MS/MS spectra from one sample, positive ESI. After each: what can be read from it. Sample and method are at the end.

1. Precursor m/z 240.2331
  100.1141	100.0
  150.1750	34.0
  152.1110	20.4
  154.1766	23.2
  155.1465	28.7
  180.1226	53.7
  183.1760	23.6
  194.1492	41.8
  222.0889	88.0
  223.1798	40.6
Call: Best ion formula, uncertain: C15H30NO+. A better scan would help confirm this. Some main peaks are unassigned, so the spectrum may be mixed. It comes off at 1972 s.

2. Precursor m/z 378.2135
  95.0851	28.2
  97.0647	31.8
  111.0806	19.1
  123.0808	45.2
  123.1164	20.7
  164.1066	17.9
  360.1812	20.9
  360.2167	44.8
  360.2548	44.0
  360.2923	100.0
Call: Best ion formula, uncertain: C17H32NO8+. The call may need more than this one scan. It comes off at 1973 s.

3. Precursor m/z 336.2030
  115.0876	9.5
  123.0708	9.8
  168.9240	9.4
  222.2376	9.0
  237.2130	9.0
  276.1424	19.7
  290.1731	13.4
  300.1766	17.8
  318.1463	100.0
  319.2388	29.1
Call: By mass alone: 115.0876 C5H11N2O+. It comes off at 1976 s.

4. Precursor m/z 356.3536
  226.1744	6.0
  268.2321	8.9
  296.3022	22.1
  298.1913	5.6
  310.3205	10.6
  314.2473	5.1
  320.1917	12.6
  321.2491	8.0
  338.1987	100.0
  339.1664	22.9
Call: Best ion formula, uncertain: C22H46NO2+. Some main peaks are unassigned, so the spectrum may be mixed. It comes off at 1977 s.

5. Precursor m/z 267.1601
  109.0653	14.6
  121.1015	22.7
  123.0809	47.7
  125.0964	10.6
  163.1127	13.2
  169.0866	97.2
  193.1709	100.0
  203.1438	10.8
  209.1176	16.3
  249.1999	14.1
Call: Ion C15H23O4+, likely [M+H]+ of C15H22O4; structure open. (p = 0.86). It comes off at 1977 s.
Assigned peaks: 209.1176 C12H17O3+ (C3H6O lost) | 203.1438 C14H19O+ (CH2O2 + H2O lost) | 169.0866 C9H13O3+ (C6H10O lost) | 163.1127 C11H15O+ | 125.0964 C8H13O+ | 123.0809 C8H11O+ | 121.1015 C9H13+ | 109.0653 C7H9O+

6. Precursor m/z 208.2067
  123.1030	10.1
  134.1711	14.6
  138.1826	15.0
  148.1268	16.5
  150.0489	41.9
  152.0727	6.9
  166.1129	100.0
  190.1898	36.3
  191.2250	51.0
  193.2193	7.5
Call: Best ion formula, uncertain: C14H26N+. Some main peaks are unassigned, so the spectrum may be mixed. It comes off at 1978 s.

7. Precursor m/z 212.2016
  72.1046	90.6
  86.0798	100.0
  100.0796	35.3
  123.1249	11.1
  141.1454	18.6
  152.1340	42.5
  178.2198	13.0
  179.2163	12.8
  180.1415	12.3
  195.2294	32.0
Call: Best ion formula, uncertain: C13H26NO+. Some main peaks are unassigned, so the spectrum may be mixed. It comes off at 1978 s.

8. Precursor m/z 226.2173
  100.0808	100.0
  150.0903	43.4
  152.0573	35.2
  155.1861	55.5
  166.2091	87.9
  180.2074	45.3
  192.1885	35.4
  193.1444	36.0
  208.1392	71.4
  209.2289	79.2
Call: Best ion formula, uncertain: C14H28NO+. A better scan would help confirm this. Some main peaks are unassigned, so the spectrum may be mixed. It comes off at 1979 s.

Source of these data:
Sample origin: Homo sapiens
Mass spectrometer: LTQ Orbitrap Velos
Strain: HEK293T-ACE2
Time: 24 h
Material: cells
Treatment: mock infection
Project: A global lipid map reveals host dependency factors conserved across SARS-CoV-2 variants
